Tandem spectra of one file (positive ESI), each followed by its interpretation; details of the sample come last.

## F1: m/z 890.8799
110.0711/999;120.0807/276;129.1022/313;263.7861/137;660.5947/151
By mass alone: 129.1022 C6H13N2O+, 120.0807 C8H10N+, 110.0711 C5H8N3+. Often a marker: 120.0807 (phenylalanine immonium), 110.0711 (histidine immonium); isomers are possible. The spectrum may be mixed. Observed at 11.6 min. CE 50.

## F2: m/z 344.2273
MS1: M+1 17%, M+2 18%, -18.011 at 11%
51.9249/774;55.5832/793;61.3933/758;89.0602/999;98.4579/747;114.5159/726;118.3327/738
Ion formula probably C14H34NO8+. A better scan would help confirm this. Some main peaks are unassigned, so the spectrum may be mixed. Observed at 11.6 min. CE 50.

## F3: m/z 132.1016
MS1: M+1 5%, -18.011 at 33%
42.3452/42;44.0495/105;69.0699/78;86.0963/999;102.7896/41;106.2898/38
[M+H]+ of C6H13NO2; probably Leucine, CC(C)CC(N)C(=O)O or a near isomer. Likely class: Carboxylic acids and derivatives. Observed at 11.7 min. CE 50.
Fragment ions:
- m/z 44.0495 C2H6N+ loss of C4H8O2
- m/z 69.0699 C5H9+ loss of CH5NO2
- m/z 86.0963 C5H12N+ loss of CH2O2
Chance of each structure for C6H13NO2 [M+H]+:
- Leucine, CC(C)CC(N)C(=O)O (0.82)
- none of these (0.18)

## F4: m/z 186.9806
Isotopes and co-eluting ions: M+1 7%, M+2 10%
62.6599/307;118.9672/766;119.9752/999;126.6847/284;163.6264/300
Likely inorganic or metal-containing ion. A better scan would help confirm this. Observed at 11.7 min. CE 50.

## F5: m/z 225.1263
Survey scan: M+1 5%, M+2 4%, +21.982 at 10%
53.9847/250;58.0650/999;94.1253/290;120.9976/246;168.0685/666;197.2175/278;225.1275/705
Ion formula C8H21N2O3S+; adduct and structure open. A better scan would help confirm this. Observed at 11.7 min. CE 50.
Fragment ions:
- m/z 58.0650 C3H8N+
- m/z 168.0685 C5H14NO3S+ loss of C3H7N
- m/z 225.1275 C8H21N2O3S+ (precursor)
Chance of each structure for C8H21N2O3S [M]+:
- 3-aminopropyl-dimethyl-(3-sulfopropyl)azanium, C[N+](C)(CCCN)CCCS(=O)(=O)O (0.30)
- none of these (0.70)

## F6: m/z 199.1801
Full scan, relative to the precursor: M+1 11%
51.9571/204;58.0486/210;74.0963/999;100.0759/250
Ion C11H23N2O+, likely [M+H]+ of C11H22N2O; structure open. Likely class: Organic carbonic acids and derivatives. Observed at 11.7 min. CE 50.
Fragment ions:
- m/z 74.0963 C4H12N+
- m/z 100.0759 C5H10NO+ loss of C6H13N
Chance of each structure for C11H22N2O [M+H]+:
- 3-cyclohexyl-1,1-diethylurea, CCN(CC)C(=O)NC1CCCCC1 (0.37)
- none of these (0.63)

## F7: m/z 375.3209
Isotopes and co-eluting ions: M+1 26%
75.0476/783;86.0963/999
Ion formula probably C20H43N2O4+. A better scan would help confirm this. Observed at 11.7 min. CE 50.
Fragment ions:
- m/z 86.0963 C5H12N+

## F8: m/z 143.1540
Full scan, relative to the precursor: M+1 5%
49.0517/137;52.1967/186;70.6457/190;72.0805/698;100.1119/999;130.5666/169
Ion formula C8H19N2+; adduct and structure open. Observed at 11.7 min. CE 50.
Fragment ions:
- m/z 72.0805 C4H10N+ loss of C4H9N
- m/z 100.1119 C6H14N+ loss of C2H5N

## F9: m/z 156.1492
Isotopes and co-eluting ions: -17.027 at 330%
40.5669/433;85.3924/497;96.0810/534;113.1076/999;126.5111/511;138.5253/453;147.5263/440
Ion C8H18N3+, likely [M+H]+ of C8H17N3; structure open. Some main peaks are unassigned, so the spectrum may be mixed. Observed at 11.7 min. CE 50.

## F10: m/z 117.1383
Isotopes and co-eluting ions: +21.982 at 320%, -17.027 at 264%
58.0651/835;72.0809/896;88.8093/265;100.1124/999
Ion C6H17N2+, likely [M+H]+ of C6H16N2; structure open. Likely class: Organonitrogen compounds. Observed at 11.7 min. CE 50.
Fragment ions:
- m/z 58.0651 C3H8N+ loss of C3H9N
- m/z 72.0809 C4H10N+ loss of C2H7N
- m/z 100.1124 C6H14N+ loss of NH3

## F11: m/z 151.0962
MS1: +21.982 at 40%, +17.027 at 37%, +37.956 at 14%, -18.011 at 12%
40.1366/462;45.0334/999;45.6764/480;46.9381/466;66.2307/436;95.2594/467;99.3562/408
Ion C6H15O4+, likely [M+H]+ of C6H14O4; structure open. Some main peaks are unassigned, so the spectrum may be mixed. Observed at 11.7 min. CE 50.

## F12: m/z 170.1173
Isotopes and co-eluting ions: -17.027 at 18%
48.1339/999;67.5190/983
Ion formula C9H16NO2+; adduct and structure open. A better scan would help confirm this. Some main peaks are unassigned, so the spectrum may be mixed. Observed at 11.7 min. CE 50.

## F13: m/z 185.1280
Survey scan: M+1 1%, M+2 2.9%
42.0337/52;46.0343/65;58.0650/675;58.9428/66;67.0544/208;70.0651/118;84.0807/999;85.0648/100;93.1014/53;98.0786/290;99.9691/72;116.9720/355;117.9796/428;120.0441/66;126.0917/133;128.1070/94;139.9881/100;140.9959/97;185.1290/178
Likely multiply charged ion. Another ion of the same compound would help confirm this. Observed at 11.7 min. CE 50.

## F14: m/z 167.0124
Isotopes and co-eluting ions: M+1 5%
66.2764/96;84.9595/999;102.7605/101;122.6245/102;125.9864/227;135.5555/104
Likely calcium adduct ion: CaC5H7N2O2+. A better scan would help confirm this. Observed at 11.7 min. CE 50.

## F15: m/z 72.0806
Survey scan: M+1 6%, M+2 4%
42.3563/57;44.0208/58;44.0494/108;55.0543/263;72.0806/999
Ion C4H10N+, likely [M+H]+ of C4H9N; structure open. Observed at 11.7 min. CE 50.
Fragment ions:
- m/z 44.0494 C2H6N+ loss of C2H4
- m/z 55.0543 C4H7+ loss of NH3
- m/z 72.0806 C4H10N+ (precursor)
Chance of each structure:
- Pyrrolidine, C1CCNC1 as [M+H]+ (0.22)
- 1-aminobutan-2-ol, CCC(O)CN as [M+H-H2O]+ (0.03)
- none of these (0.75)

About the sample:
Instrument: Thermo Orbitrap Exploris 240
Run type: pooled QC
Sample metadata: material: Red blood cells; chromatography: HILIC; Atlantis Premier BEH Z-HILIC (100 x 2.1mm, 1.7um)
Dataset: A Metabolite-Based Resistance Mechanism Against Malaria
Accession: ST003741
